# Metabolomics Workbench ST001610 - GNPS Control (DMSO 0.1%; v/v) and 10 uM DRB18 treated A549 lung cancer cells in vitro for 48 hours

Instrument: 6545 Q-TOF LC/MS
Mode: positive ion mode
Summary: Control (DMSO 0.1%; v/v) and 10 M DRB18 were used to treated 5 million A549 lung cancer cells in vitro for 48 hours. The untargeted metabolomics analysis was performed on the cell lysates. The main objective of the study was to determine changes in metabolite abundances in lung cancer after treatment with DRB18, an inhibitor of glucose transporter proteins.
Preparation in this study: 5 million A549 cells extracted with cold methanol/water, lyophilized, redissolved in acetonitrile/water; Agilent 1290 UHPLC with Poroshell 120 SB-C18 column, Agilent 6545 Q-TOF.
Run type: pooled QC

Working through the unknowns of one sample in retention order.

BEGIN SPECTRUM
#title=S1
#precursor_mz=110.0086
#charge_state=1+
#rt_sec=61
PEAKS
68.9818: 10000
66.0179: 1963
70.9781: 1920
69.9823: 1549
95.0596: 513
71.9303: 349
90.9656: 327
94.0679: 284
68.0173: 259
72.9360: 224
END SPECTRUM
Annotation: Likely inorganic or metal-containing ion.

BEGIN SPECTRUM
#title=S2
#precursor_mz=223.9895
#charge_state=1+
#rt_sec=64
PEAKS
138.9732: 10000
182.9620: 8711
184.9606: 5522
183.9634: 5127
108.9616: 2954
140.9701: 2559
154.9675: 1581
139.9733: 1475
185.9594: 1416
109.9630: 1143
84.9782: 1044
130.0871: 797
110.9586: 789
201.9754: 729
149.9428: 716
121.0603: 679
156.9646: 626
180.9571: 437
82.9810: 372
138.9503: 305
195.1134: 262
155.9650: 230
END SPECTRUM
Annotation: Likely inorganic or metal-containing ion.

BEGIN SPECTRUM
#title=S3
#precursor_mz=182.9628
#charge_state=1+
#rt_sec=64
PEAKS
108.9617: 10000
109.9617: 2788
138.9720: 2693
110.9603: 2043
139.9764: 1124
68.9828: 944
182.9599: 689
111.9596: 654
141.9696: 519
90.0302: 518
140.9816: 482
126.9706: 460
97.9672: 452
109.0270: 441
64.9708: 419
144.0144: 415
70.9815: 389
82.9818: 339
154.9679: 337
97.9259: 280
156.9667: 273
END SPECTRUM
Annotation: Likely inorganic or metal-containing ion.

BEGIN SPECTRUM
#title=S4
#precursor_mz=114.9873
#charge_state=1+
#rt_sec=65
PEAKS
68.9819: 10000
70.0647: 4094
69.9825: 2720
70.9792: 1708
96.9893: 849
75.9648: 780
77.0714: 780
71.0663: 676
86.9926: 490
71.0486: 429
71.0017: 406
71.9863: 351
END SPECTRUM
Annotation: Likely inorganic or metal-containing ion.

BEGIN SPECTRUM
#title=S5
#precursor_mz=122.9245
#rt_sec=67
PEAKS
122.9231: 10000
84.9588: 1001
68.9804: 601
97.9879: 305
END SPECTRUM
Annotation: Likely inorganic or metal-containing ion. This scan alone may not settle the call.

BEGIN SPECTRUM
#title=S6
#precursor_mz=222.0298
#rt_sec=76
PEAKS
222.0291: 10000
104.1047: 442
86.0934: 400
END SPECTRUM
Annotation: Tentative composition C5H14KNO4P+. This ion alone may not settle the call.

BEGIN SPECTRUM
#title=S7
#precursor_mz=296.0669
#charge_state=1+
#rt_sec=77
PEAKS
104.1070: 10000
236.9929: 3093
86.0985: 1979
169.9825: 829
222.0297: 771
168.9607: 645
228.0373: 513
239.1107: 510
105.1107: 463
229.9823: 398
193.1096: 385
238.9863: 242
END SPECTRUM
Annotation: Losses from the precursor: C3H9N to 236.9929. Ranked ion formulas (unconfirmed): C12H14ClF3NO2+, score 0.17.

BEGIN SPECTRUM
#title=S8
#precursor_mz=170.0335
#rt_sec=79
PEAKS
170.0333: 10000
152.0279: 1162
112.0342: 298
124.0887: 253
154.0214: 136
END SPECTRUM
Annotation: Tentative composition C4H9KN3O2+. This ion alone may not settle the call.

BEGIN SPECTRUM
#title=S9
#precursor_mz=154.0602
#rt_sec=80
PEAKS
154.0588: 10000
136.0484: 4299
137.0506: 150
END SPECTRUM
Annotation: Ion C4H9N3NaO2+, likely [M+Na]+ of C4H9N3O2; structure open.
Candidates for C4H9N3O2 [M+Na]+, with the chance of each: Creatine, CN(CC(=O)O)C(=N)N 0.22; 2-carbamimidamidopropanoic acid, CC(NC(=N)N)C(=O)O 0.05; something else 0.73
Fragment ions: 136.0484 C4H7N3NaO+; 154.0588 C4H9N3NaO2+ precursor

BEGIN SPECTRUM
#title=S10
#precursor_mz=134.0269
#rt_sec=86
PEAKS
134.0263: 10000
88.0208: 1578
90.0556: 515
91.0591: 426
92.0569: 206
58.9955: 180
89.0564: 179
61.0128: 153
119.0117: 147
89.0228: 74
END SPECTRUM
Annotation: Tentatively Thiazolidine-4-carboxylic acid, O=C(O)C1CSCN1 (C4H7NO2S, [M+H]+).
Candidates for C4H7NO2S [M+H]+, with the chance of each: Thiazolidine-4-carboxylic acid, O=C(O)C1CSCN1 0.70; something else 0.30
Fragment ions: 58.9955 C2H3S+; 88.0208 C3H6NS+; 90.0556 C3H8NO2+; 134.0263 C4H8NO2S+ precursor

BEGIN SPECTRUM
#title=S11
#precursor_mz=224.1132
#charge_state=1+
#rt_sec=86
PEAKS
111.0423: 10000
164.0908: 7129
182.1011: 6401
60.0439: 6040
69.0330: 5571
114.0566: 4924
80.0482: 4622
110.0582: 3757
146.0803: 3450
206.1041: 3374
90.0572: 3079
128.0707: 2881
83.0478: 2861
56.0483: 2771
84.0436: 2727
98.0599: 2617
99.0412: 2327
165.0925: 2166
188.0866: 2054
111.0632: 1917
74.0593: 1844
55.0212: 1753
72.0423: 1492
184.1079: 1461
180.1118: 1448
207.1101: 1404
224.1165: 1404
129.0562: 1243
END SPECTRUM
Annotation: Ion formula C8H18NO6+; adduct and structure open. This scan alone may not settle the call.

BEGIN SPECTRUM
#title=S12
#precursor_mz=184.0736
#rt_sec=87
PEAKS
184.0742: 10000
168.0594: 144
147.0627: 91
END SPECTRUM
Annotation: Ion formula C5H15NO4P+; adduct and structure open. This scan alone may not settle the call.

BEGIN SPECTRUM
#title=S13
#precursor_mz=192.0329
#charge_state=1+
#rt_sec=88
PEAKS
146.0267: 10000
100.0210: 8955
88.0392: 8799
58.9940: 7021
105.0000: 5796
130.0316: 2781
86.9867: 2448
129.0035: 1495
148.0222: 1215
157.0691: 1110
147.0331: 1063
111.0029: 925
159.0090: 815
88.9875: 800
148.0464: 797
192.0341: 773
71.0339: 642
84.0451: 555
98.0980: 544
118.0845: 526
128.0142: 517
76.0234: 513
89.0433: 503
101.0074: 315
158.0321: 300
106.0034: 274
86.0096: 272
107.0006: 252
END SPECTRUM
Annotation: Tentatively 2-methyl-1,3-thiazolidine-2,4-dicarboxylic acid, CC1(C(=O)O)NC(C(=O)O)CS1 (C6H9NO4S, [M+H]+).
Candidates for C6H9NO4S [M+H]+, with the chance of each: 2-methyl-1,3-thiazolidine-2,4-dicarboxylic acid, CC1(C(=O)O)NC(C(=O)O)CS1 0.59; 2-(carboxymethyl)-1,3-thiazolidine-4-carboxylic acid, O=C(O)CC1NC(C(=O)O)CS1 0.06; thiomorpholine-3,5-dicarboxylic acid, O=C(O)C1CSCC(C(=O)O)N1 0.06; thiomorpholine-2,5-dicarboxylic acid, O=C(O)C1CSC(C(=O)O)CN1 0.05; 2-methyl-1,3-thiazolidine-2,5-dicarboxylic acid, CC1(C(=O)O)NCC(C(=O)O)S1 0.04; something else 0.20
Fragment ions: 58.9940 C2H3S+; 84.0451 C4H6NO+; 88.0392 C3H6NO2+; 88.9875 C2HO4+; 100.0210 C4H6NS+; 105.0000 C3H5O2S+; 130.0316 C5H8NOS+; 146.0267 C5H8NO2S+; 192.0341 C6H10NO4S+ precursor

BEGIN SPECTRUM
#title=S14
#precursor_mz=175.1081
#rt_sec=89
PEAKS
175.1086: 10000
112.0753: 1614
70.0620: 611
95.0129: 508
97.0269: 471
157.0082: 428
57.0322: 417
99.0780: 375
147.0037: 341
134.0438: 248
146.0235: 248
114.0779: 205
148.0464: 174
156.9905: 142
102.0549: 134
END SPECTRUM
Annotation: Ion C7H15N2O3+, likely [M+H]+ of C7H14N2O3; structure open.

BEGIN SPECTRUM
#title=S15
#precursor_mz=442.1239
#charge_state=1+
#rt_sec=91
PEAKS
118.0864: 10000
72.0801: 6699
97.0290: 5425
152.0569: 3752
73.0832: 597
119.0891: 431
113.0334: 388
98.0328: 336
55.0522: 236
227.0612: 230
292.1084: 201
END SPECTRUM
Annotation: By mass alone: 118.0864 C5H12NO2+, 97.0290 C5H5O2+, 72.0801 C4H10N+. Ranked ion formulas (unconfirmed): C25H20N3O3S+, score 0.16; C19H21N3NaO8+, score 0.09.

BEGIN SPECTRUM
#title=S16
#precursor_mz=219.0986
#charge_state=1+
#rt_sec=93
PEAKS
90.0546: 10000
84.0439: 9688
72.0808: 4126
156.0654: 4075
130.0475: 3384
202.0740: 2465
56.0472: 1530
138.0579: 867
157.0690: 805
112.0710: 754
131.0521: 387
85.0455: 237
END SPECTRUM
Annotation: Tentatively CC(NC(=O)CCC(N)C(=O)O)C(=O)O (C8H14N2O5, [M+H]+).
Candidates for C8H14N2O5 [M+H]+, with the chance of each: CC(NC(=O)CCC(N)C(=O)O)C(=O)O 0.66; something else 0.34
Fragment ions: 72.0808 C4H10N+; 84.0439 C4H6NO+; 90.0546 C3H8NO2+; 156.0654 C7H10NO3+

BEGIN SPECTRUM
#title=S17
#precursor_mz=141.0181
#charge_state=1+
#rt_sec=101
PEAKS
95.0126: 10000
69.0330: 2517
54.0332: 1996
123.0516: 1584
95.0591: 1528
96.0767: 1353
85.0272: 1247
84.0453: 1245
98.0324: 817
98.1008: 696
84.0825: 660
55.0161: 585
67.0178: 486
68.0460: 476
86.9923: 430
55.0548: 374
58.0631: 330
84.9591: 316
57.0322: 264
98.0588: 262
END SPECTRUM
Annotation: Ion C6H5O4+, likely [M+H]+ of C6H4O4; structure open.
Fragment ions: 67.0178 C4H3O+; 69.0330 C4H5O+; 95.0126 C5H3O2+

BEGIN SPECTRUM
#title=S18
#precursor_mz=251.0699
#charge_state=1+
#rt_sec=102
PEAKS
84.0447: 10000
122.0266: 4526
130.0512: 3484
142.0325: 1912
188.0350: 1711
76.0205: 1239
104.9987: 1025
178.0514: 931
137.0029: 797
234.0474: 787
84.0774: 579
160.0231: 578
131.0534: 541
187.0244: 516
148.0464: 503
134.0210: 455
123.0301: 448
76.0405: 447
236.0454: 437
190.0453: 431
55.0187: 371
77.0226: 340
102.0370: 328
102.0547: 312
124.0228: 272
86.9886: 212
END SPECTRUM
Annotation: Tentatively gamma-Glutamylcysteine, NC(CCC(=O)NC(CS)C(=O)O)C(=O)O (C8H14N2O5S, [M+H]+). Class: Carboxylic acids and derivatives. This scan alone may not settle the call.
Candidates for C8H14N2O5S [M+H]+, with the chance of each: gamma-Glutamylcysteine, NC(CCC(=O)NC(CS)C(=O)O)C(=O)O 0.53; glutamylcysteine, NC(CCC(=O)O)C(=O)NC(CS)C(=O)O 0.08; something else 0.39
Fragment ions: 76.0205 C2H6NS+; 84.0447 C4H6NO+; 122.0266 C3H8NO2S+; 142.0325 C6H8NOS+; 160.0231 C5H6NO5+

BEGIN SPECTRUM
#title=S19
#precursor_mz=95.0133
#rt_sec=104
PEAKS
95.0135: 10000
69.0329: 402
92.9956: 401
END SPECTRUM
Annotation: Tentative composition C5H3O2+. Possibly formed in the source.
